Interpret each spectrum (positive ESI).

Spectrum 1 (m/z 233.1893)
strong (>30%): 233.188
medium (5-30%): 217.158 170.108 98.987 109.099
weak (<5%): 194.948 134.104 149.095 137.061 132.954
Ion formula probably C16H25O+. Eluted at 6.5 min.

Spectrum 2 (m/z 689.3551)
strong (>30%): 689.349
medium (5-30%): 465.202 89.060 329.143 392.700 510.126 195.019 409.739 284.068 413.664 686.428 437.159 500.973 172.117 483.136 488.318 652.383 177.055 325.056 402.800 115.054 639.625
Fragments with one fitting formula: 115.054 C9H7+, 89.060 C4H9O2+. Commonly read as 89.060 (polyethylene glycol unit), though other structures fit. No confident formula. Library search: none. Eluted at 6.7 min.

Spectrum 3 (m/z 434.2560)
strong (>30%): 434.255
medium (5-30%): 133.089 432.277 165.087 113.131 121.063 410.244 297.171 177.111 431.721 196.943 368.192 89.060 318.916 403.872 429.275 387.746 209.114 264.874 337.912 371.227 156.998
Fragments with one fitting formula: 113.131 C8H17+, 89.060 C4H9O2+. Commonly read as 89.060 (polyethylene glycol unit), though other structures fit. No confident formula. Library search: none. Eluted at 10.1 min.

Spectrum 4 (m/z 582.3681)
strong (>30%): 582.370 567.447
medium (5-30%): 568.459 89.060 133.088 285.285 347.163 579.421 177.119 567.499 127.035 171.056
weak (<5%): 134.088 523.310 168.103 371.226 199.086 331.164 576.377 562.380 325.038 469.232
Fragments with one fitting formula: 89.060 C4H9O2+. Commonly read as 89.060 (polyethylene glycol unit), though other structures fit. No confident formula. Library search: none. Eluted at 9.5 min.

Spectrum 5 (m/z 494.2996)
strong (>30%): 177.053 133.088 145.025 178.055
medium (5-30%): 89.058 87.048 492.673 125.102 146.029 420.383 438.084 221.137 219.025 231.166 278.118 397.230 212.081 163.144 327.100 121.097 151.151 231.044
Fragments with one fitting formula: 89.058 C4H9O2+. Commonly read as 89.058 (polyethylene glycol unit), though other structures fit. No confident formula. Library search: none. Eluted at 3.4 min.

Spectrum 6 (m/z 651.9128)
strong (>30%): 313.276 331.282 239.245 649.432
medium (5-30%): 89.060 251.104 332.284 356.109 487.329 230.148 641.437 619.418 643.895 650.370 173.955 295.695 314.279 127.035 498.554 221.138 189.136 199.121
Fragments with one fitting formula: 89.060 C4H9O2+. Commonly read as 89.060 (polyethylene glycol unit), though other structures fit. No confident formula. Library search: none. Eluted at 6.9 min.

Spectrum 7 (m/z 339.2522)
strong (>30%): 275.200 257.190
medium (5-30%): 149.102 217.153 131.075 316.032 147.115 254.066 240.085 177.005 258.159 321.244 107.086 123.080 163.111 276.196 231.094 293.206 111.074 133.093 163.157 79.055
Composition C20H35O4+; not identified further. Eluted at 5.7 min.

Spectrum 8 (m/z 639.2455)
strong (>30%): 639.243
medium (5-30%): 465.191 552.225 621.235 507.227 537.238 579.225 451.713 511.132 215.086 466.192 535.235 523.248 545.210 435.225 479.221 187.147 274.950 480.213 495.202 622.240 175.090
Ion formula probably C35H35N4O8+. This spectrum alone may not be enough to confirm it. Confidence 0.57. Eluted at 8.5 min.
Peak assignments: 639.243 = precursor; 621.235 = C35H33N4O7+ (loss of H2O); 579.225 = C33H31N4O6+ (loss of C2H4O2); 545.210 = C34H29N2O5+ (loss of CH6N2O3); 537.238 = C33H33N2O5+ (loss of C2H2N2O3); 511.132 = C30H23O8+ (loss of C5H12N4); 507.227 = C32H31N2O4+ (loss of C3H4N2O4); 187.147 = C14H19+

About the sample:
Sample origin: Citrus sinensis
Acquired on: maXis 4G
Material: leaf
Extract: ethanol (100%)
Project: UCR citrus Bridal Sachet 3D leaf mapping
